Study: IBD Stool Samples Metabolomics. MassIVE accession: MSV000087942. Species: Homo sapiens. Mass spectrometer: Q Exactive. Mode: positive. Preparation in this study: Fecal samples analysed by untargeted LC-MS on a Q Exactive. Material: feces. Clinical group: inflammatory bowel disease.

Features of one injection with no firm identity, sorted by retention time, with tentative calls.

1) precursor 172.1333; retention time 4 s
#1 [72.081:7] [C4H10N+ (C5H8O2 lost)]
#2 [100.112:72] [C6H14N+ (C3H4O2 lost)]
#3 [101.116:7]
#4 [107.951:9]
#5 [119.086:8] [C9H11+ (2 H2O + NH3 lost)]
#6 [125.961:7]
#7 [128.144:10] [C8H18N+ (CO2 lost)]
#8 [130.967:26]
#9 [137.096:36] [C9H13O+ (H2O + NH3 lost)]
#10 [142.147:9]
#11 [148.977:34]
#12 [154.123:100] [C9H16NO+ (H2O lost)]
#13 [155.126:9]
#14 [172.133:54] [C9H18NO2+ precursor]
Call: Likely gabapentin, NCC1(CC(=O)O)CCCCC1 or a close isomer (C9H17NO2, [M+H]+). Estimated probability 0.88.
Possible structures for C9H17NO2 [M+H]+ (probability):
- gabapentin, NCC1(CC(=O)O)CCCCC1 0.45
- other 0.55

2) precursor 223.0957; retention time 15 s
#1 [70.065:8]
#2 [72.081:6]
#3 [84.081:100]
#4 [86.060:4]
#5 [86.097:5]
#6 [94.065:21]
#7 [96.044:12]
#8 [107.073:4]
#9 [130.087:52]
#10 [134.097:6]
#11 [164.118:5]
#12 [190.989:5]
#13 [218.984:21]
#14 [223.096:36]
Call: Low-mass fragments fit 130.087 C6H12NO2+, 94.065 C6H8N+, 86.097 C5H12N+, 84.081 C5H10N+, 72.081 C4H10N+, 70.065 C4H8N+. Possible markers: 84.081 (lysine or pipecolate immonium). No formula scored well. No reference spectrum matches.

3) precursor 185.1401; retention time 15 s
#1 [70.065:20] [C4H8N+ (C4H9N3O lost)]
#2 [72.081:100] [C4H10N+ (C4H7N3O lost)]
#3 [73.084:4]
#4 [84.081:6] [C5H10N+ (C3H7N3O lost)]
#5 [114.066:17] [C4H8N3O+ (C4H9N lost)]
#6 [116.071:40]
#7 [122.060:5]
#8 [168.113:52] [C8H14N3O+ (NH3 lost)]
#9 [169.117:5]
#10 [185.140:16] [C8H17N4O+ precursor]
Call: Tentative composition C8H17N4O+. Another ion of the same compound would help confirm this. Estimated probability 0.80.

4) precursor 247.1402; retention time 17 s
#1 [70.065:66] [C4H8N+ (C5H11N3O4 lost)]
#2 [72.081:81] [C4H10N+ (C5H9N3O4 lost)]
#3 [84.081:35] [C5H10N+ (C4H9N3O4 lost)]
#4 [114.066:12] [C4H8N3O+ (C5H11NO3 lost)]
#5 [115.087:20] [C5H11N2O+ (C4H8N2O3 lost)]
#6 [116.071:65] [C5H10NO2+ (C4H9N3O2 lost)]
#7 [132.077:33] [C4H10N3O2+ (C5H9NO2 lost)]
#8 [133.097:20] [C5H13N2O2+ (C4H6N2O2 lost)]
#9 [148.061:26] [C5H10NO4+ (C4H9N3 lost)]
#10 [158.092:18] [C6H12N3O2+ (C3H7NO2 lost)]
#11 [159.077:22] [C6H11N2O3+ (C3H8N2O lost)]
#12 [202.119:16] [C8H16N3O3+ (CH3NO lost)]
#13 [229.155:17]
#14 [247.140:100] [C9H19N4O4+ precursor]
Call: Likely formula C9H18N4O4 ([M+H]+, ion C9H19N4O4+). A better scan would help confirm this. Estimated probability 0.91.
Possible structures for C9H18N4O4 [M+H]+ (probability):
- Octopine, CC(NC(CCCNC(=N)N)C(=O)O)C(=O)O 0.42
- other 0.58

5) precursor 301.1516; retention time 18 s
#1 [70.065:100] [C4H8N+]
#2 [72.081:16] [C4H10N+]
#3 [84.045:10] [C4H6NO+]
#4 [84.081:49] [C5H10N+]
#5 [86.097:15] [C5H12N+]
#6 [110.071:9] [C5H8N3+ (C7H13NO5 lost)]
#7 [116.071:46] [C5H10NO2+ (C7H11N3O3 lost)]
#8 [129.103:12] [C6H13N2O+ (C6H8N2O4 lost)]
#9 [130.087:13] [C6H12NO2+ (C6H9N3O3 lost)]
#10 [158.093:17] [C6H12N3O2+ (C6H9NO3 lost)]
#11 [186.088:41] [C7H12N3O3+ (C5H9NO2 lost)]
#12 [238.119:13] [C11H16N3O3+ (CH5NO2 lost)]
#13 [256.129:20] [C11H18N3O4+ (CH3NO lost)]
#14 [301.152:69] [C12H21N4O5+ precursor]
Call: Tentative composition C12H21N4O5+. Estimated probability 0.61.

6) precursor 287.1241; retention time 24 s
#1 [70.065:42] [C4H8N+]
#2 [84.081:28] [C5H10N+]
#3 [86.097:15] [C5H12N+]
#4 [140.071:43] [C7H10NO2+ (C5H9NO4 lost)]
#5 [142.087:15] [C7H12NO2+ (C5H7NO4 lost)]
#6 [197.093:22] [C9H13N2O3+ (C3H6O3 lost)]
#7 [211.108:100] [C10H15N2O3+ (C2H4O3 lost)]
#8 [212.112:12]
#9 [241.119:42] [C11H17N2O4+ (CH2O2 lost)]
#10 [244.097:61]
#11 [269.113:80] [C12H17N2O5+ (H2O lost)]
#12 [270.076:49]
#13 [270.117:12]
#14 [287.124:15] [C12H19N2O6+ precursor]
Call: Likely formula C12H18N2O6 ([M+H]+, ion C12H19N2O6+). Estimated probability 0.80.

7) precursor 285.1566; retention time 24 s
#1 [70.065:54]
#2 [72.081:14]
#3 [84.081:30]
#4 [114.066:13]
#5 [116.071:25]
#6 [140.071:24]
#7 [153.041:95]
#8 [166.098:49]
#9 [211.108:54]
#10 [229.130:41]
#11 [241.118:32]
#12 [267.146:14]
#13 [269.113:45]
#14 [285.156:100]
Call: Neutral losses: H2O to 267.146. Low-mass fragments fit 166.098 C8H12N3O+, 140.071 C7H10NO2+, 116.071 C5H10NO2+, 114.066 C4H8N3O+, 84.081 C5H10N+, 72.081 C4H10N+, 70.065 C4H8N+. Possible markers: 84.081 (lysine or pipecolate immonium), 70.065 (proline immonium). No formula scored well. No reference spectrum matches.

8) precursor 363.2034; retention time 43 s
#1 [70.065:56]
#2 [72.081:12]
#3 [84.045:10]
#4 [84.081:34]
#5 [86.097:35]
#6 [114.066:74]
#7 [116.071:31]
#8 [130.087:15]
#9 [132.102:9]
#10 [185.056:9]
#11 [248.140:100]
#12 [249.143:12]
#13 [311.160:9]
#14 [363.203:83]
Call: Low-mass fragments fit 132.102 C6H14NO2+, 130.087 C6H12NO2+, 116.071 C5H10NO2+, 114.066 C4H8N3O+, 86.097 C5H12N+, 84.081 C5H10N+, 84.045 C4H6NO+, 72.081 C4H10N+, 70.065 C4H8N+. Possible markers: 86.097 (leucine or isoleucine immonium), 84.081 (lysine or pipecolate immonium), 70.065 (proline immonium). Tentative formulas, best first: C18H27N4O4+, score 0.13. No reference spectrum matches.

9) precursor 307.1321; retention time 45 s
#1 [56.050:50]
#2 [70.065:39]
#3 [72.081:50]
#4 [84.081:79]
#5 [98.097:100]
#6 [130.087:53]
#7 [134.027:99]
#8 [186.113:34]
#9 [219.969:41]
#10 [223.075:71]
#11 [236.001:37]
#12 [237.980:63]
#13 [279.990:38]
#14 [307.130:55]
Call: Tentative formulas, best first: C12H23N2O5S+, score 0.78. The first would be C12H22N2O5S as [M+H]+. Assuming C12H23N2O5S+: main product ions: 223.075 C7H15N2O4S+, 186.113 C9H16NO3+, 134.027 C4H8NO2S+, 130.087 C6H12NO2+, 98.097 C6H12N+, 84.081 C5H10N+, 72.081 C4H10N+, 70.065 C4H8N+, 56.050 C3H6N+. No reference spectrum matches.

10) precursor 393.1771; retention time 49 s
#1 [70.065:42] [C4H8N+]
#2 [84.081:18] [C5H10N+]
#3 [86.097:11] [C5H12N+]
#4 [114.066:33] [C4H8N3O+]
#5 [116.071:31] [C5H10NO2+]
#6 [123.044:15] [C7H7O2+]
#7 [149.024:20] [C8H5O3+]
#8 [150.027:9]
#9 [166.098:77] [C8H12N3O+]
#10 [168.113:11] [C8H14N3O+]
#11 [184.109:10] [C8H14N3O2+]
#12 [229.130:78] [C9H17N4O3+ (C9H8O3 lost)]
#13 [309.182:13] [C16H25N2O4+ (C2N2O2 lost)]
#14 [393.177:100] [C18H25N4O6+ precursor]
Call: Tentative composition C18H25N4O6+. Estimated probability 0.64.

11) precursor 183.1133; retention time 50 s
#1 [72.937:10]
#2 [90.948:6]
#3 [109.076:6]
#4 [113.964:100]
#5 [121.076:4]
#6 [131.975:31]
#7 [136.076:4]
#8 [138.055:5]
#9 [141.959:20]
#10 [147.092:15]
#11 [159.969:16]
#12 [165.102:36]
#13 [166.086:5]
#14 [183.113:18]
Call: Tentative composition C9H15N2O2+. The call may need more than this one scan. Much of the strong signal is not assigned to this ion.

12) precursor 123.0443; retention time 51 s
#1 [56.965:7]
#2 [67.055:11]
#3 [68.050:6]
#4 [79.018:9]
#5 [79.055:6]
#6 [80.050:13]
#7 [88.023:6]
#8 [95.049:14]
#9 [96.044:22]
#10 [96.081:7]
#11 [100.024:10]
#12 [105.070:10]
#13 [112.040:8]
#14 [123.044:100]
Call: Ion formula C7H7O2+; adduct and structure open. May be an in-source fragment.

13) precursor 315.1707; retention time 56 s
#1 [70.065:18] [C4H8N+]
#2 [72.081:12] [C4H10N+]
#3 [84.045:7] [C4H6NO+]
#4 [84.081:100] [C5H10N+]
#5 [86.097:28] [C5H12N+]
#6 [116.071:18] [C5H10NO2+ (C13H13NO lost)]
#7 [130.087:30] [C6H12NO2+ (C12H11NO lost)]
#8 [132.102:7] [C6H14NO2+ (C12H9NO lost)]
#9 [136.076:11] [C8H10NO+ (C10H13NO2 lost)]
#10 [183.052:55]
#11 [186.092:77] [C12H12NO+ (C6H11NO2 lost)]
#12 [187.095:11]
#13 [270.149:10] [C17H20NO2+ (CH3NO lost)]
#14 [315.171:68] [C18H23N2O3+ precursor]
Call: Tentative composition C18H23N2O3+. The call may need more than this one scan. Estimated probability 0.67.

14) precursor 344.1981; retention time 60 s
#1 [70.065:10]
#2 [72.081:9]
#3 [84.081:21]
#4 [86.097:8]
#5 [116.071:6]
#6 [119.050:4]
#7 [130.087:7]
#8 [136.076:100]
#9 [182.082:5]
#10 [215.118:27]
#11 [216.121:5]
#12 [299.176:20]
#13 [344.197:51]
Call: Low-mass fragments fit 136.076 C8H10NO+, 130.087 C6H12NO2+, 116.071 C5H10NO2+, 86.097 C5H12N+, 84.081 C5H10N+, 72.081 C4H10N+, 70.065 C4H8N+. Possible markers: 136.076 (tyrosine immonium), 84.081 (lysine or pipecolate immonium). No formula scored well. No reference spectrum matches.

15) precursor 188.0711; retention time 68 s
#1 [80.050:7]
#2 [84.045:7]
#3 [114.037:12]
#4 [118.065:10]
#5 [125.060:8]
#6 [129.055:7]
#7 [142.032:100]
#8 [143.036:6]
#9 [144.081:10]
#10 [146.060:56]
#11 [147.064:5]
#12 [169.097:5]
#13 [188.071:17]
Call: Tentative composition C11H10NO2+. Much of the strong signal is not assigned to this ion.
